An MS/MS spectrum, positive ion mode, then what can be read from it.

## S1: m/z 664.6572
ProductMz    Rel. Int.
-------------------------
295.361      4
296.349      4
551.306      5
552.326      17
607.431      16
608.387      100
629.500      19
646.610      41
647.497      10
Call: Ion formula C43H86NO3+; adduct and structure open. A better scan would help confirm this. Some main peaks are unassigned, so the spectrum may be mixed. Retention time: 25.5 min.

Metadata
Organism: Homo sapiens
Mass spectrometer: LTQ Velos ETD
Material: blood plasma
Clinical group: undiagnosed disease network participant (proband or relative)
Method: LC-MS/MS lipidomics, positive mode
Title: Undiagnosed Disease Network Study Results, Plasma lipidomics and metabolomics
